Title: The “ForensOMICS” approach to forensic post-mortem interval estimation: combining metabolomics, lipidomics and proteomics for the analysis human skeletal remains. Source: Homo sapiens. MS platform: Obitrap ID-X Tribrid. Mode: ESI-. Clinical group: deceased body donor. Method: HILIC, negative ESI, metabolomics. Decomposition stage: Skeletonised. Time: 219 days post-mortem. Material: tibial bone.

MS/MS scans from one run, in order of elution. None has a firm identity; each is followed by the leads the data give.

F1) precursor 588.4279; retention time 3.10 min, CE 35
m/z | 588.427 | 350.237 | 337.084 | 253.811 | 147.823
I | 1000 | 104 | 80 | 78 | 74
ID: Composition C32H62NO6S-; not identified further. This scan alone may not settle the call. The spectrum may be mixed.

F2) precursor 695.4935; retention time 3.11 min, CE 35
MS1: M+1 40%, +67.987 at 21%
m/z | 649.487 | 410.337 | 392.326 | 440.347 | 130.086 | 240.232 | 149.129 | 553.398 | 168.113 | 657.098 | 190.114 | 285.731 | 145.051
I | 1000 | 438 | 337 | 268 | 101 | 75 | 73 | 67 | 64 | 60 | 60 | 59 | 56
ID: Neutral losses: CH2O2 to 649.487. Best ion formula, uncertain: C37H67N4O8-. This scan alone may not settle the call.

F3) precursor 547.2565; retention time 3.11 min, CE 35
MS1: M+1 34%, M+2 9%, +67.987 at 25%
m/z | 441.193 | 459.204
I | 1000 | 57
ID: Formula candidates: C22H44O13P- 0.19.

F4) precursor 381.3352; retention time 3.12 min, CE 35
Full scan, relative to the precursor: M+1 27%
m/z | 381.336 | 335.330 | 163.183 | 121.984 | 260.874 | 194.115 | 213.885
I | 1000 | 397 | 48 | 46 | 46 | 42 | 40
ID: Neutral losses: CH2O2 to 335.330. Best ion formula, uncertain: C24H45O3-.

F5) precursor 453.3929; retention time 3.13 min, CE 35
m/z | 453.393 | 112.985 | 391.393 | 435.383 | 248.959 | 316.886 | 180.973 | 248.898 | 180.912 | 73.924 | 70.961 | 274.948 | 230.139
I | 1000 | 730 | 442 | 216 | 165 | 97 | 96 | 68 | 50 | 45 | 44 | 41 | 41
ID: Ion C28H53O4-, likely [M-H]- of C28H54O4; structure open. The spectrum may be mixed.

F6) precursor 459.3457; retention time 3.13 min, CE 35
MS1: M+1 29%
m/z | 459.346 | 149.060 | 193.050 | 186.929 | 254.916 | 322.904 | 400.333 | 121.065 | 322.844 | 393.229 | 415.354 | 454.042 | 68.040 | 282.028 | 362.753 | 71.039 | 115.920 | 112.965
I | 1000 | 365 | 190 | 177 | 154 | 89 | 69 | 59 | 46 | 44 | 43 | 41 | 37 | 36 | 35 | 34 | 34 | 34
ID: Neutral losses: CO2 to 415.354. Peaks explained: 193.050 C10H9O4-, 149.060 C9H9O2-. [M-H]- of C29H48O4; a weak lead is Cc1c(C)c2c(c(C(=O)O)c1O)CCC(C)(CCCC(C)CCCC(C)CCCC(C)C)O2 or something close to it. Class: Prenol lipids.
Structure candidates for C29H48O4 [M-H]-, most likely first: Cc1c(O)c(C)c(C(=O)O)c2c1CCC(C)(CCCC(C)CCCC(C)CCCC(C)C)O2 (0.18) | Cc1c(C)c2c(c(C(=O)O)c1O)CCC(C)(CCCC(C)CCCC(C)CCCC(C)C)O2 (0.13) | Cc1c(O)c(C(=O)O)c(C)c2c1CCC(C)(CCCC(C)CCCC(C)CCCC(C)C)O2 (in silico) (0.05) | something else (0.64)

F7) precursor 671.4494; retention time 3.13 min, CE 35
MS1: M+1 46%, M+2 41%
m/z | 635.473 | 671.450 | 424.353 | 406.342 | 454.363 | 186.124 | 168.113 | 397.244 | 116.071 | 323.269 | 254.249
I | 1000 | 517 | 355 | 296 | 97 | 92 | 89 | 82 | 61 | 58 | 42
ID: Composition C38H62F3O6-; not identified further. Another ion of the same compound would help confirm this.

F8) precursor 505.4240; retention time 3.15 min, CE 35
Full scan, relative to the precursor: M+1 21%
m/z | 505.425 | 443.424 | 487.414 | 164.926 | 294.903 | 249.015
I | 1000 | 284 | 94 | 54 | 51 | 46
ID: Neutral losses: H2O to 487.414. Main product ions: 487.414 C32H55O3-, 443.424 C31H55O-. Best ion formula, uncertain: C32H57O4-.

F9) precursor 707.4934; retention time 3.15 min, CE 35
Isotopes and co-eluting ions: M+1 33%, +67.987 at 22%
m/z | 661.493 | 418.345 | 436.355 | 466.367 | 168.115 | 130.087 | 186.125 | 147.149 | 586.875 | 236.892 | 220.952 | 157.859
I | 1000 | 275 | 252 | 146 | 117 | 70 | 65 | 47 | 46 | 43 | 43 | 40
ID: Formula candidates: C36H72N2O9P- 0.09.

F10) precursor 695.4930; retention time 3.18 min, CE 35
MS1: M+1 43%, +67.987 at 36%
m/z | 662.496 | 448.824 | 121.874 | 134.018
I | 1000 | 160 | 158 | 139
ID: Best ion formula, uncertain: C37H67N4O8-. This scan alone may not settle the call.

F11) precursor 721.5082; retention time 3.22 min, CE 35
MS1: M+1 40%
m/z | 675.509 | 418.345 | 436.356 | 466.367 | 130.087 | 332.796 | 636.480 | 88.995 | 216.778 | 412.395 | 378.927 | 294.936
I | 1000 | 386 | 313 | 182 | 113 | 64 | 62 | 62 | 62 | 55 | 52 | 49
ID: Best ion formula, uncertain: C39H69N4O8-. This scan alone may not settle the call.

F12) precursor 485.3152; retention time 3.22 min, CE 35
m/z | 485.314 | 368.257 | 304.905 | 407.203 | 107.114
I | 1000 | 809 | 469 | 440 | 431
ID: Composition C32H41N2O2-; not identified further. This scan alone may not settle the call.

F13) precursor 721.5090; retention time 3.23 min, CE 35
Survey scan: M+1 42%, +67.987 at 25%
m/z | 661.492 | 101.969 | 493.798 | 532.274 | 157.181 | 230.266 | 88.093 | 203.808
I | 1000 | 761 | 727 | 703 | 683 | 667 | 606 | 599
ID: Best ion formula, uncertain: C39H69N4O8-. This scan alone may not settle the call. Much of the strong signal is not assigned to this ion.

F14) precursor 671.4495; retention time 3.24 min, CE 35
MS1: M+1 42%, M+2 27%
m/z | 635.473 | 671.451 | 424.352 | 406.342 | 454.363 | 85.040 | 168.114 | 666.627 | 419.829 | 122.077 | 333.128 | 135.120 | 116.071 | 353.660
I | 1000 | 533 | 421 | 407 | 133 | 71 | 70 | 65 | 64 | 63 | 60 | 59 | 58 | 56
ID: Best ion formula, uncertain: C38H62F3O6-. Another ion of the same compound would help confirm this.

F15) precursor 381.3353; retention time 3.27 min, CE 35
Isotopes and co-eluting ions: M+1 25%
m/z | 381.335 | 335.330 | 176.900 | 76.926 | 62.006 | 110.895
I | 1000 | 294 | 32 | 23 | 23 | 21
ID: Neutral losses: CH2O2 to 335.330. Best ion formula, uncertain: C24H45O3-.

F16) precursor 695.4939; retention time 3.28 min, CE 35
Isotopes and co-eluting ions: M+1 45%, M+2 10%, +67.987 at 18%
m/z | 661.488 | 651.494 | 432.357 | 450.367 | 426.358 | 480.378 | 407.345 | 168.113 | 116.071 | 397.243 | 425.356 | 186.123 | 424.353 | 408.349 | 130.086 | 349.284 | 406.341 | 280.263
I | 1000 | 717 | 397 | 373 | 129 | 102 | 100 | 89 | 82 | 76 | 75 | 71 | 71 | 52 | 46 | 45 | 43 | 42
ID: Best ion formula, uncertain: C37H67N4O8-. This scan alone may not settle the call.

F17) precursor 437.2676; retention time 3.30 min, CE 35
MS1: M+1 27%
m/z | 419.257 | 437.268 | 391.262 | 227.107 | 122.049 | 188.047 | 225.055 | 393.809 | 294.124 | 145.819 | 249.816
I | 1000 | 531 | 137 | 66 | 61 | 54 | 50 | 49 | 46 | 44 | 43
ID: Neutral losses: H2O to 419.257, CH2O2 to 391.262. Best ion formula, uncertain: C28H37O4-.

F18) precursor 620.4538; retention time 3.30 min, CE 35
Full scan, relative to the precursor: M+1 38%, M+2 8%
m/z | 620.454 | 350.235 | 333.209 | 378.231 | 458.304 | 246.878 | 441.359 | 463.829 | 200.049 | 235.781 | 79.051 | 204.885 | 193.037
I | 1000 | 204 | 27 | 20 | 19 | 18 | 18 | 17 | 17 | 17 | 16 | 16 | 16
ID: Formula candidates: C36H62NO7- 0.52. If right, neutral C36H63NO7, [M-H]-. Under C36H62NO7-: main product ions: 441.359 C26H49O5-, 378.231 C21H32NO5-, 350.235 C20H32NO4-.

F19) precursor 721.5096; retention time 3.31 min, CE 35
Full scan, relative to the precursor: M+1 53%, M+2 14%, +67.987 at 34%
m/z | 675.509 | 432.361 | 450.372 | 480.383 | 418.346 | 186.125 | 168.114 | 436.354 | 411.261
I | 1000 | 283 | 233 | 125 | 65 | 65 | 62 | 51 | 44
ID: Best ion formula, uncertain: C39H69N4O8-.

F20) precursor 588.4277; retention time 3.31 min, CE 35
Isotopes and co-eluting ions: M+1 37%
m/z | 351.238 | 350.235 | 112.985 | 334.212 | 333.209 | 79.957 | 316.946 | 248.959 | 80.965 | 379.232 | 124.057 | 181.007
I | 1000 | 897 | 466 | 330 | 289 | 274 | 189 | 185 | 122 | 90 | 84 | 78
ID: Main product ions: 350.235 C17H36NO4S-, 333.209 C17H33O4S-, 80.965 HO3S-. Best ion formula, uncertain: C32H62NO6S-. Much of the strong signal is not assigned to this ion.

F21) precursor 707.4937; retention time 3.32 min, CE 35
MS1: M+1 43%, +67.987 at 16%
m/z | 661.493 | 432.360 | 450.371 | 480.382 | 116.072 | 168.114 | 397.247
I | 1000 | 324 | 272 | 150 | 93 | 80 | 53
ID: Formula candidates: C38H67N4O8- 0.11; C36H72N2O9P- 0.10.

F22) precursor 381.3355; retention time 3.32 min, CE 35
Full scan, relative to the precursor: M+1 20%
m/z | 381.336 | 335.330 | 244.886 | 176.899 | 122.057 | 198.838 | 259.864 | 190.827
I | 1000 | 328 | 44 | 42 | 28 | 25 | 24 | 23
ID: Neutral losses: CH2O2 to 335.330. Best ion formula, uncertain: C24H45O3-. This scan alone may not settle the call.

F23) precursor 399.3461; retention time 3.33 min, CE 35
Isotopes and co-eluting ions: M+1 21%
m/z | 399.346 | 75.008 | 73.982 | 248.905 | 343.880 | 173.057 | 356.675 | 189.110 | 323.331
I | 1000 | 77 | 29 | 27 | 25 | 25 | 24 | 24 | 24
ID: Composition C24H47O4-; not identified further. This scan alone may not settle the call.

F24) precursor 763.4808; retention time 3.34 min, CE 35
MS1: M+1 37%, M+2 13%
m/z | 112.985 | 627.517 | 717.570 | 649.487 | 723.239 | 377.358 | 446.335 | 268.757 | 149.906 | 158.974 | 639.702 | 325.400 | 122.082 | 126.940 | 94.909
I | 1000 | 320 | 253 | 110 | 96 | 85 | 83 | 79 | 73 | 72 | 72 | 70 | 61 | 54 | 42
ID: Best ion formula, uncertain: C38H68N4NaO10-. Another ion of the same compound would help confirm this.

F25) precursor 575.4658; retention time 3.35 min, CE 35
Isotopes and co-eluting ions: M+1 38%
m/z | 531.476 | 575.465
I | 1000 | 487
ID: Neutral losses: CO2 to 531.476. Best ion formula, uncertain: C36H63O5-.
